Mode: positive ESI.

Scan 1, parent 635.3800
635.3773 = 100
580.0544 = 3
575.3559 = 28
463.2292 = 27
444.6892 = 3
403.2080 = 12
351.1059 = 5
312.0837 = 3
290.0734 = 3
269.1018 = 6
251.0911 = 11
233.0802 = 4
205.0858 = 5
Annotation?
Tentative composition C33H56NaO10+. RT 343 s.
Peak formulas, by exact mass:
635.3773 = C33H56NaO10+ precursor
575.3559 = C31H52NaO8+ (loss of C2H4O2)
463.2292 = C23H36NaO8+ (loss of C10H20O2)
403.2080 = C21H32NaO6+
351.1059 = C15H20NaO8+
312.0837 = C14H16O8+•
269.1018 = C13H17O6+
251.0911 = C13H15O5+
233.0802 = C13H13O4+
205.0858 = C12H13O3+

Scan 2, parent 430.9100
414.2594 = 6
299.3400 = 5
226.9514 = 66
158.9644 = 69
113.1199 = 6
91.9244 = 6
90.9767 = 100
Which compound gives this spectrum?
Reads as inorganic or metal-containing ion. RT 364 s.

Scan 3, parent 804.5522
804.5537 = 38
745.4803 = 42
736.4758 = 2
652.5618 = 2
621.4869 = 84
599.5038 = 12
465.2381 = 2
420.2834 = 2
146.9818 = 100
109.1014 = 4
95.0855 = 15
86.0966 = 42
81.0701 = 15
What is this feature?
Tentatively the lipid PC 36:4 (C44H80NO8P, [M+Na]+). RT 339 s.
Peak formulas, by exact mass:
804.5537 = C44H80NNaO8P+ precursor
745.4803 = C41H71NaO8P+ (loss of C3H9N)
146.9818 = C2H5NaO4P+
95.0855 = C7H11+
86.0966 = C5H12N+
81.0701 = C6H9+

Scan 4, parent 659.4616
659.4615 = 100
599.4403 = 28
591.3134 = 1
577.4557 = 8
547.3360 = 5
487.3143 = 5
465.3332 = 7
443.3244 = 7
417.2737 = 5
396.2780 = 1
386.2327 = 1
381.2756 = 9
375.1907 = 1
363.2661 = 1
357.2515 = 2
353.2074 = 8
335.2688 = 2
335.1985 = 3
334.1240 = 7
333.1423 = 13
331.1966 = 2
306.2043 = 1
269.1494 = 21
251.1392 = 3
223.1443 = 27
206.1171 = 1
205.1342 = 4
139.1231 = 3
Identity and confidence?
Tentative composition C36H64N2NaO7+. RT 359 s.
Peak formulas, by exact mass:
659.4615 = C36H64N2NaO7+ precursor
599.4403 = C34H60N2NaO5+ (loss of C2H4O2)
547.3360 = C28H48N2NaO7+ (loss of C8H16)
487.3143 = C26H44N2NaO5+ (loss of C10H20O2)
443.3244 = C25H44N2NaO3+
386.2327 = C21H33NNaO4+
357.2515 = C20H34N2NaO2+
333.1423 = C15H22N2NaO5+
306.2043 = C16H29NNaO3+
269.1494 = C13H21N2O4+
251.1392 = C13H19N2O3+
223.1443 = C12H19N2O2+
206.1171 = C12H16NO2+
205.1342 = C12H17N2O+
139.1231 = C8H15N2+

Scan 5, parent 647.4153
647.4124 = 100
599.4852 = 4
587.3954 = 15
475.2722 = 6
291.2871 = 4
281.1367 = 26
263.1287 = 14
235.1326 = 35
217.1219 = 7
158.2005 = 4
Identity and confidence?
Tentative composition C35H60NaO9+. RT 356 s.
Peak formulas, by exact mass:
647.4124 = C35H60NaO9+ precursor
281.1367 = C13H22NaO5+
263.1287 = C15H19O4+
235.1326 = C14H19O3+
217.1219 = C14H17O2+

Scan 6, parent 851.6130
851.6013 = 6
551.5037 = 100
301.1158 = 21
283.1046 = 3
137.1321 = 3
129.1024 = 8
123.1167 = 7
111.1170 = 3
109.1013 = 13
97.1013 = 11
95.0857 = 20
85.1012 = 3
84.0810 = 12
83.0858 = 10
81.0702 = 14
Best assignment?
Tentatively CCCCCCCCCCCCCCCCC(=O)OCC(COP(=O)(O)OCC(O)COC(=O)C(N)CCCCN)OC(=O)CCCCCCCCCCCCCC or a related isomer (C44H87N2O11P, [M+H]+). Likely class: Glycerophospholipids. RT 335 s.
Ranked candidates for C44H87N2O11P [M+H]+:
CCC(C)CCCCCCCCCCCCC(=O)OCC(COP(=O)(O)OCC(O)COC(=O)C(N)CCCCN)OC(=O)CCCCCCCCCCC(C)CC (0.29)
CCCCCCCCCCCCCCCC(=O)OCC(COP(=O)(O)OCC(O)COC(=O)C(N)CCCCN)OC(=O)CCCCCCCCCCCCCCC (0.17)
CCCCCCCCCCCCCCCCC(=O)OCC(COP(=O)(O)OCC(O)COC(=O)C(N)CCCCN)OC(=O)CCCCCCCCCCCCCC (0.13)
something else (0.41)
Peak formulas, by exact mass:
551.5037 = C35H67O4+
129.1024 = C6H13N2O+
123.1167 = C9H15+
109.1013 = C8H13+
97.1013 = C7H13+
95.0857 = C7H11+
84.0810 = C5H10N+
83.0858 = C6H11+
81.0702 = C6H9+

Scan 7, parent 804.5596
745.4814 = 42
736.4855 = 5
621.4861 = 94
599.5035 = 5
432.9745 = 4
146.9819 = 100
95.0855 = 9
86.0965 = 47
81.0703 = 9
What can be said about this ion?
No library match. No formula scored well. Low-mass fragments fit 95.0855 C7H11+, 86.0965 C5H12N+, 81.0703 C6H9+. RT 342 s.

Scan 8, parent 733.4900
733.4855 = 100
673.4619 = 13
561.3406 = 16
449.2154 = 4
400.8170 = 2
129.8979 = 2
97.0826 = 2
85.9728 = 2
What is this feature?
Tentative composition C37H73NaO10P+. What was isolated is the M+2 isotope of that ion. RT 370 s.

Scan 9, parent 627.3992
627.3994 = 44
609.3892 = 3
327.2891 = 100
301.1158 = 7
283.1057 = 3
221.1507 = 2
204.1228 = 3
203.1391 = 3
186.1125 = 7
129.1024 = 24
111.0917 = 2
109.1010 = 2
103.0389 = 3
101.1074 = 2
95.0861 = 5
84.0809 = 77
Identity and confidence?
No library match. Tentative formulas, best first: C29H60N2O10P+ 0.31; C34H56N2NaO7+ 0.11; C36H55N2O7+ 0.10. Low-mass fragments fit 84.0809 C5H10N+. RT 335 s.

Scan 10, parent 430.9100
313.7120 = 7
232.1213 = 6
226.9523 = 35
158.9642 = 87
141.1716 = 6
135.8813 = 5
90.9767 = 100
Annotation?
Reads as inorganic or metal-containing ion. RT 369 s.

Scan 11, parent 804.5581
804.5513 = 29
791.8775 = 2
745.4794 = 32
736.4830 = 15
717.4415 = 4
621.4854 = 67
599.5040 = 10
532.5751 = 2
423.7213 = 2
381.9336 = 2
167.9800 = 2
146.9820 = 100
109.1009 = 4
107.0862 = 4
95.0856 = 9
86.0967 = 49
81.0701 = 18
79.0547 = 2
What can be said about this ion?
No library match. No formula scored well. Low-mass fragments fit 95.0856 C7H11+, 86.0967 C5H12N+, 81.0701 C6H9+. RT 330 s.

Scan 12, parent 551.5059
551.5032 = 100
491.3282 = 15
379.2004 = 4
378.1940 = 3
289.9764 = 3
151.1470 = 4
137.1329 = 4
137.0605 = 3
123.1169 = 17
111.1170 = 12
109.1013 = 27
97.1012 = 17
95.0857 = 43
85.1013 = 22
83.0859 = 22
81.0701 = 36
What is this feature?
Tentative composition C35H67O4+. RT 342 s.
Peak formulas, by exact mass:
551.5032 = C35H67O4+ precursor
137.1329 = C10H17+
137.0605 = C8H9O2+
123.1169 = C9H15+
111.1170 = C8H15+
109.1013 = C8H13+
97.1012 = C7H13+
95.0857 = C7H11+
85.1013 = C6H13+
83.0859 = C6H11+
81.0701 = C6H9+

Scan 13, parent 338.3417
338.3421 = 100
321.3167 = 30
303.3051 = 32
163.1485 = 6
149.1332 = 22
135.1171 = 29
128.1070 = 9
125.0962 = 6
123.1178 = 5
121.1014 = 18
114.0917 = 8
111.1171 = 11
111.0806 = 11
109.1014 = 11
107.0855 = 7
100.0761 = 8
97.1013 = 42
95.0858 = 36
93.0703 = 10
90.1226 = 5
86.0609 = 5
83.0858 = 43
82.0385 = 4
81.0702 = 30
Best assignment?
Likely formula C22H43NO ([M+H]+, ion C22H44NO+). RT 374 s.
Peak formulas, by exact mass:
338.3421 = C22H44NO+ precursor
321.3167 = C22H41O+ (loss of NH3)
303.3051 = C22H39+ (loss of H2O + NH3)
163.1485 = C12H19+ (loss of C10H25NO)
149.1332 = C11H17+ (loss of C11H27NO)
135.1171 = C10H15+
128.1070 = C7H14NO+
125.0962 = C8H13O+
123.1178 = C9H15+
121.1014 = C9H13+
114.0917 = C6H12NO+
111.1171 = C8H15+
111.0806 = C7H11O+
109.1014 = C8H13+
107.0855 = C8H11+
100.0761 = C5H10NO+
97.1013 = C7H13+
95.0858 = C7H11+
93.0703 = C7H9+
86.0609 = C4H8NO+
83.0858 = C6H11+
81.0702 = C6H9+

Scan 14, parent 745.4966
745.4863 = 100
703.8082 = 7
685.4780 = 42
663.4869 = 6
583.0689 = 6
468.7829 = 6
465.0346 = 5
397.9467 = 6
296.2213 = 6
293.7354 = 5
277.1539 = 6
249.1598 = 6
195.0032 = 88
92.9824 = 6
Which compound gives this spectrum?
Tentative composition C38H75NaO10P+. RT 352 s.
Peak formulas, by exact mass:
685.4780 = C36H71NaO8P+ (loss of C2H4O2)
277.1539 = C11H27NaO4P+
195.0032 = C3H9NaO6P+
92.9824 = CHO5+

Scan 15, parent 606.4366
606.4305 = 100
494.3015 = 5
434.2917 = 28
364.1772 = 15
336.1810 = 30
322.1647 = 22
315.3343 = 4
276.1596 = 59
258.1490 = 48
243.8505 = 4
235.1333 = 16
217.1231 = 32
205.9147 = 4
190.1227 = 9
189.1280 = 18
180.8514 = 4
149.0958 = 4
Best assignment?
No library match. Tentative formulas, best first: C35H60NO7+ 0.80. Under C35H60NO7+: main product ions: 434.2917 C25H40NO5+, 364.1772 C19H26NO6+, 336.1810 C18H26NO5+, 322.1647 C17H24NO5+, 276.1596 C16H22NO3+, 258.1490 C16H20NO2+, 235.1333 C14H19O3+, 217.1231 C14H17O2+, 190.1227 C12H16NO+, 189.1280 C13H17O+, 149.0958 C10H13O+. RT 362 s.

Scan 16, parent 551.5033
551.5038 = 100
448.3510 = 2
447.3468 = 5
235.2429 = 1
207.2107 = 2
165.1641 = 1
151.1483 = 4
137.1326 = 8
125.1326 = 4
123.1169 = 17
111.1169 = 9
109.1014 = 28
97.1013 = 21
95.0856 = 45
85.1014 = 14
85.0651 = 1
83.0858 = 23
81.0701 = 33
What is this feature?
Tentative composition C35H67O4+. Likely class: Glycerolipids. RT 336 s.
Peak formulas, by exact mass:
551.5038 = C35H67O4+ precursor
151.1483 = C11H19+
137.1326 = C10H17+
125.1326 = C9H17+
123.1169 = C9H15+
111.1169 = C8H15+
109.1014 = C8H13+
97.1013 = C7H13+
95.0856 = C7H11+
85.1014 = C6H13+
83.0858 = C6H11+
81.0701 = C6H9+

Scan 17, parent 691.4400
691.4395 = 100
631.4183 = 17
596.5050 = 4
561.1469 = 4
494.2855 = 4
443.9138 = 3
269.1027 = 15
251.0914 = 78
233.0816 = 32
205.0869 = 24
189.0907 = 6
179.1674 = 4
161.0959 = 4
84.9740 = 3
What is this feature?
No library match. Tentative formulas, best first: C39H63O10+ 0.23. Precursor loses C2H4O2 to 631.4183. RT 367 s.

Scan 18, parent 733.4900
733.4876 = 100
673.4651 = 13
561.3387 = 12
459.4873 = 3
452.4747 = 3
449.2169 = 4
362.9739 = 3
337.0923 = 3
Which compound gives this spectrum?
Tentative composition C37H73NaO10P+. What was isolated is the M+2 isotope of that ion. RT 374 s.

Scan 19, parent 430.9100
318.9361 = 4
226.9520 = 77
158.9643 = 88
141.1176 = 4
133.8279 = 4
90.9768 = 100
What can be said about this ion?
Reads as inorganic or metal-containing ion. RT 375 s.

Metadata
Sample origin: Bacillus subtilis
Mass spectrometer: Q Exactive
Study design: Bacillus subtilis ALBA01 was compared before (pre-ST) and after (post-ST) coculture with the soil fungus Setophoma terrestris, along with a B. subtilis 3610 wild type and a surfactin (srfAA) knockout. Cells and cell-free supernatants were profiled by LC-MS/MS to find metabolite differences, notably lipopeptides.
Medium: LB
Dataset: Bacilus subtilis fungus interaction II
Repository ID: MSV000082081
